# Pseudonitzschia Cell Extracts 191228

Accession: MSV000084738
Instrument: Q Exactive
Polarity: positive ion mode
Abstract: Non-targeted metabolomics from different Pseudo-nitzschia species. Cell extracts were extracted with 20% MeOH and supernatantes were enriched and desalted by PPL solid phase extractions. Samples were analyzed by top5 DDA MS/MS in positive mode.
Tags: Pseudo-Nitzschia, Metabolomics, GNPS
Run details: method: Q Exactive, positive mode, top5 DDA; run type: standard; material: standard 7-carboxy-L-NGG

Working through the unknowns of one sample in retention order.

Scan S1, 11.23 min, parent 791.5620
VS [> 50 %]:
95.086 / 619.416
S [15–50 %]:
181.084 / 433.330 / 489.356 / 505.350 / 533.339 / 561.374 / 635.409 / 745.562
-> Not annotated.

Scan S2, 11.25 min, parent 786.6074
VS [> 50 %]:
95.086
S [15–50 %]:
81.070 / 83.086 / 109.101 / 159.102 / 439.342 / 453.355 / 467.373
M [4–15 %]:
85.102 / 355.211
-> Unknown.

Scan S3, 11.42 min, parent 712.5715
VS [> 50 %]:
111.044 [C6H7O2+] / 185.081 [C9H13O4+] / 441.321 [C25H45O6+] / 549.488 [C35H65O4+]
S [15–50 %]:
81.070 [C6H9+] / 83.086 [C6H11+] / 95.086 [C7H11+] / 121.101 [C9H13+] / 313.273 / 439.304
-> Tentative composition C41H78NO8+. Confidence 0.56.

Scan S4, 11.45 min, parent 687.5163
VS [> 50 %]:
687.517 [C40H72NaO7+ (precursor)]
M [4–15 %]:
81.070 [C6H9+] / 83.086 [C6H11+] / 95.086 [C7H11+] / 109.101 [C8H13+] / 153.052 [C6H10NaO3+] / 433.292 / 538.491 / 557.456 [C34H62NaO4+]
W [≤ 4 %]:
535.470 [C32H64NaO4+]
-> C40H72NaO7+; most likely C40H72O7 as [M+Na]+. No structure assigned. Another ion of the same compound would help confirm this. Confidence 0.74.

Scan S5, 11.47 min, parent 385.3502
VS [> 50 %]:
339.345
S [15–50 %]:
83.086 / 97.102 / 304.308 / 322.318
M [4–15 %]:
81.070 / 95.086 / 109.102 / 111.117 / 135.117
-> Ion formula C23H46NO3+; adduct and structure open. The selected precursor is its M+1 isotope peak.

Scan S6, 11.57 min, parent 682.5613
VS [> 50 %]:
411.310 / 535.472
S [15–50 %]:
81.070 [C6H9+] / 85.065 [C5H9O+] / 95.086 [C7H11+] / 109.102 [C8H13+] / 113.060 [C6H9O2+] / 121.101 [C9H13+] / 135.117 [C10H15+] / 423.310
-> Tentative composition C40H76NO7+. Confidence 0.80.

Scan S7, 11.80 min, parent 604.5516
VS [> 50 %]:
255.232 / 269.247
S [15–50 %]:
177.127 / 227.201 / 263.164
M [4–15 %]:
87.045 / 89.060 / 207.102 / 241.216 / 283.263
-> Tentative formulas, best first: C35H74NO6+ (score 0.50, explains 91%). The first would be C35H70O6 as [M+NH4]+. Under C35H74NO6+: peaks explained: 283.263 C18H35O2+, 269.247 C17H33O2+, 255.232 C16H31O2+, 241.216 C15H29O2+, 227.201 C14H27O2+, 177.127 C12H17O+, 87.045 C4H7O2+.

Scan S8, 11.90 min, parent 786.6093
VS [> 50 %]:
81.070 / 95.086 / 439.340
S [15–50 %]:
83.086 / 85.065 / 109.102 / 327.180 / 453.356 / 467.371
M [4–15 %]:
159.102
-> Unknown.

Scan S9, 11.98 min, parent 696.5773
VS [> 50 %]:
95.086 [C7H11+] / 425.326 [C25H45O5+]
S [15–50 %]:
81.070 [C6H9+] / 109.102 [C8H13+] / 121.101 [C9H13+] / 159.102 [C8H15O3+] / 439.342 [C26H47O5+] / 451.342 [C27H47O5+] / 453.357 / 521.457 [C33H61O4+]
-> Tentative composition C41H78NO7+.

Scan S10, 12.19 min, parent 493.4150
VS [> 50 %]:
493.415 [C33H53N2O+ (precursor)]
S [15–50 %]:
81.070 [C6H9+] / 121.101 [C9H13+]
M [4–15 %]:
95.086 [C7H11+] / 107.086 [C8H11+] / 109.102 [C8H13+] / 135.117 [C10H15+] / 205.195 [C15H25+] / 215.179 [C16H23+] / 451.405 [C31H51N2+ (loss of C2H2O)]
-> C33H53N2O+; most likely C33H52N2O as [M+H]+. No structure assigned. Confidence 0.82.

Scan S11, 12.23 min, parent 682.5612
VS [> 50 %]:
411.310 / 423.310 / 535.472 [C34H63O4+]
S [15–50 %]:
81.070 [C6H9+] / 95.086 [C7H11+] / 113.060 [C6H9O2+] / 121.101 [C9H13+] / 135.117 [C10H15+] / 409.294 / 425.326 [C25H45O5+]
-> [M+NH4]+ of C40H72O7; a weak lead is CCCCCCCCC=CCCCCCCCC(=O)OCC(COC(=O)O)OC(=O)CCCCCCCC=CCCCCCCCC or something close to it. Confidence 0.51.

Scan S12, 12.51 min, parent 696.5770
VS [> 50 %]:
95.086 [C7H11+] / 425.326
S [15–50 %]:
81.070 [C6H9+] / 109.102 [C8H13+] / 121.101 [C9H13+] / 135.117 [C10H15+] / 451.342 [C27H47O5+] / 453.358 [C27H49O5+] / 521.456 [C33H61O4+]
M [4–15 %]:
423.309
-> Tentative composition C41H78NO7+.

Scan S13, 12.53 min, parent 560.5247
VS [> 50 %]:
255.232 [C16H31O2+] / 269.247 [C17H33O2+]
S [15–50 %]:
227.200 [C14H27O2+] / 283.263
M [4–15 %]:
241.216 [C15H29O2+]
W [≤ 4 %]:
85.102 / 89.060 / 95.086
-> C33H70NO5+; most likely C33H66O5 as [M+NH4]+. No structure assigned. Confidence 0.77.

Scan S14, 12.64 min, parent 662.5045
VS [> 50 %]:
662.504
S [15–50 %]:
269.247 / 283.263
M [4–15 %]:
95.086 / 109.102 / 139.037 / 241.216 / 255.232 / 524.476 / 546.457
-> Unknown.

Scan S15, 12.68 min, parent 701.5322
VS [> 50 %]:
701.532 [C41H74NaO7+ (precursor)]
S [15–50 %]:
538.491
M [4–15 %]:
81.071 [C6H9+] / 85.102 [C6H13+] / 95.086 [C7H11+] / 111.044 [C6H7O2+] / 185.081 [C9H13O4+] / 428.309 / 442.325 / 447.307
-> Tentative composition C41H74NaO7+. Another ion of the same compound would help confirm this. Confidence 0.59.

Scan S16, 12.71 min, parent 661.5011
VS [> 50 %]:
661.501 [C38H70NaO7+ (precursor)]
M [4–15 %]:
81.070 [C6H9+] / 95.086 [C7H11+] / 109.101 [C8H13+] / 139.036 [C5H8NaO3+] / 405.261 [C22H38NaO5+] / 433.292 [C24H42NaO5+] / 523.472 / 545.454 [C33H62NaO4+]
W [≤ 4 %]:
85.102 [C6H13+]
-> Tentative composition C38H70NaO7+.

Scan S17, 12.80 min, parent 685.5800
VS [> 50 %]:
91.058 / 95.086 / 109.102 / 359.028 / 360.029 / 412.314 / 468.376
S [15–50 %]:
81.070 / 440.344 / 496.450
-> Tentative composition C40H78NO7+. The selected precursor is its M+1 isotope peak.

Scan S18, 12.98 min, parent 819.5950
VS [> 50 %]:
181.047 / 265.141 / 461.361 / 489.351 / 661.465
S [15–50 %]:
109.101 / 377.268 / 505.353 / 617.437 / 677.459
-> Not annotated.

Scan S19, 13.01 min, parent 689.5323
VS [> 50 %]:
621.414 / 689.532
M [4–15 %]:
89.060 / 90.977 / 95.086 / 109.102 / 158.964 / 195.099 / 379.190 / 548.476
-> Tentative composition C40H74NaO7+. Another ion of the same compound would help confirm this.

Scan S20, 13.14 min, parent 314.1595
VS [> 50 %]:
93.070 [C7H9+] / 148.060 [C5H10NO4+]
S [15–50 %]:
84.045 [C4H6NO+] / 121.101 [C9H13+] / 130.050 [C5H8NO3+] / 235.870 / 248.900 / 263.865 / 267.896 / 290.911
-> [M+H]+ of C15H23NO6; a weak lead is CC(=CCNC(CCC(=O)O)C(=O)O)CCC=C(C)C(=O)O or something close to it. Class: Carboxylic acids and derivatives. Confidence 0.58.
Candidates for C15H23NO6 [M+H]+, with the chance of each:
CC(=CCNC(CCC(=O)O)C(=O)O)CCC=C(C)C(=O)O 0.20
none of these 0.80
